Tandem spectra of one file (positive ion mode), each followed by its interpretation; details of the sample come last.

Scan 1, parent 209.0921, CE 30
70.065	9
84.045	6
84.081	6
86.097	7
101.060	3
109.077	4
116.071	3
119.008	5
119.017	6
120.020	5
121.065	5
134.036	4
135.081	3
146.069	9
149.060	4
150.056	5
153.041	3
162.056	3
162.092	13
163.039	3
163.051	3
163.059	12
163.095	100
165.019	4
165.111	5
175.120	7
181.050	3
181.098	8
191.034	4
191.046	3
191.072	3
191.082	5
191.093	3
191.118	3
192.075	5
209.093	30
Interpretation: Fragments with one fitting formula: 162.092 C10H12NO+, 121.065 C8H9O+, 86.097 C5H12N+, 84.081 C5H10N+, 84.045 C4H6NO+, 70.065 C4H8N+. No confident formula. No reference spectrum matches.

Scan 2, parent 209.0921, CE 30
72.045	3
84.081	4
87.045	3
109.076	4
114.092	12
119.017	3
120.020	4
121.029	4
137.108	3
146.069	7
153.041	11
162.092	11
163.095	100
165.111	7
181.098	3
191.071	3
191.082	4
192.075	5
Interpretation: Tentative composition C10H13N2O3+. A better scan would help confirm this.

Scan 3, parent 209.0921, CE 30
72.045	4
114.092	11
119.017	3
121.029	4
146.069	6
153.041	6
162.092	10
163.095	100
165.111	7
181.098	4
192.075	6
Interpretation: Tentative composition C10H13N2O3+. A better scan would help confirm this.

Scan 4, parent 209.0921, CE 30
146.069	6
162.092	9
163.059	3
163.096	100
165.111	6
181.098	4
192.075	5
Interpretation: Tentative composition C10H13N2O3+. A better scan would help confirm this. Much of the strong signal is not assigned to this ion.

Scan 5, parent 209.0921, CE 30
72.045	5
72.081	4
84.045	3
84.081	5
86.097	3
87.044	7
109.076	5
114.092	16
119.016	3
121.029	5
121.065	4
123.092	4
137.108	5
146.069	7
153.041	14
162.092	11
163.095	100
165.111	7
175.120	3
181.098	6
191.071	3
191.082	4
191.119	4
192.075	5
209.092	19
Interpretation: Fragments with one fitting formula: 114.092 C6H12NO+, 87.044 C4H7O2+, 84.081 C5H10N+, 72.045 C3H6NO+. No confident formula. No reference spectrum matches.

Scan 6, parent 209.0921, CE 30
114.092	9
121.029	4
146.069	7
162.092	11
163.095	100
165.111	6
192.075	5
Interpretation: Tentative composition C10H13N2O3+. A better scan would help confirm this.

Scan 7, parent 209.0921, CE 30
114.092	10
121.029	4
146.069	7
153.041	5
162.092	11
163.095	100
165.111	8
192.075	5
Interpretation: Fragments with one fitting formula: 162.092 C10H12NO+, 114.092 C6H12NO+. No confident formula. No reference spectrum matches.

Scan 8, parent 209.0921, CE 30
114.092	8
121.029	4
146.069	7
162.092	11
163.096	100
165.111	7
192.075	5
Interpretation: Tentative composition C10H13N2O3+. A better scan would help confirm this.

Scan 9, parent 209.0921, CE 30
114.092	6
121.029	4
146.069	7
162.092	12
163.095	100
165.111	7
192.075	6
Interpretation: Fragments with one fitting formula: 162.092 C10H12NO+, 114.092 C6H12NO+. No confident formula. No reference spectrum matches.

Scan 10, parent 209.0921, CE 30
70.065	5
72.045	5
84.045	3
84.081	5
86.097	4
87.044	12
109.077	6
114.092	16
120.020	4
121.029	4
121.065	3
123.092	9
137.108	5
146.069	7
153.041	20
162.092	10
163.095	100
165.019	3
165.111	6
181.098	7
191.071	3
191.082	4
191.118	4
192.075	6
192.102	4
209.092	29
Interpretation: Fragments with one fitting formula: 162.092 C10H12NO+, 123.092 C7H11N2+, 114.092 C6H12NO+, 109.077 C6H9N2+, 87.044 C4H7O2+, 84.081 C5H10N+, 70.065 C4H8N+. No confident formula. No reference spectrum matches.

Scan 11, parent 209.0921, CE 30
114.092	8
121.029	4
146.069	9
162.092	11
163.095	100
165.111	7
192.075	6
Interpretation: Tentative composition C10H13N2O3+. A better scan would help confirm this.

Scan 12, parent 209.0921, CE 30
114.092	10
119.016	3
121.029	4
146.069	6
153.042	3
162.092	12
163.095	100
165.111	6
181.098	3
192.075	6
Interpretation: Tentative composition C10H13N2O3+. A better scan would help confirm this.

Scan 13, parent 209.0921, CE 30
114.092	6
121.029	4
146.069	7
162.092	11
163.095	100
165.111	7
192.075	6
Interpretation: Fragments with one fitting formula: 162.092 C10H12NO+, 114.092 C6H12NO+. No confident formula. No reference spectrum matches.

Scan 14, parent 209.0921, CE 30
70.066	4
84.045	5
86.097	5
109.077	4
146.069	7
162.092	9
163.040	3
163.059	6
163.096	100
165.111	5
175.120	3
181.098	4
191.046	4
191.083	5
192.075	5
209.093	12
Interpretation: Tentative composition C10H13N2O3+. A better scan would help confirm this.

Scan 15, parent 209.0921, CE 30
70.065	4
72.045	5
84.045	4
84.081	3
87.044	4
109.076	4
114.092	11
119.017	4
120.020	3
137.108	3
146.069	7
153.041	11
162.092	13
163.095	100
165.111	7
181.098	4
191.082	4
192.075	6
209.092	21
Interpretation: Fragments with one fitting formula: 162.092 C10H12NO+, 114.092 C6H12NO+. No confident formula. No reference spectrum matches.

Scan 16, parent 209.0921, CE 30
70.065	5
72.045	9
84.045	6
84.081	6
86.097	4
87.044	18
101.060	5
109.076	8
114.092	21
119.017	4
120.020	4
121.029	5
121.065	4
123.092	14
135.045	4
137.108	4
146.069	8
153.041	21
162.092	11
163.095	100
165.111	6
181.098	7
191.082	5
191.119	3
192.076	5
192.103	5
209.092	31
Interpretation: Tentative composition C10H13N2O3+. A better scan would help confirm this.

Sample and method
Instrument: Thermo Orbitrap Exploris 480
Preparation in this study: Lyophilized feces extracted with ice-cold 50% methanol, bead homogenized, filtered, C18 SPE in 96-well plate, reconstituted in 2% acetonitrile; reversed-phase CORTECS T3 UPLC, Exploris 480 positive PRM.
Material: feces
Clinical group: ME/CFS patient
Extract: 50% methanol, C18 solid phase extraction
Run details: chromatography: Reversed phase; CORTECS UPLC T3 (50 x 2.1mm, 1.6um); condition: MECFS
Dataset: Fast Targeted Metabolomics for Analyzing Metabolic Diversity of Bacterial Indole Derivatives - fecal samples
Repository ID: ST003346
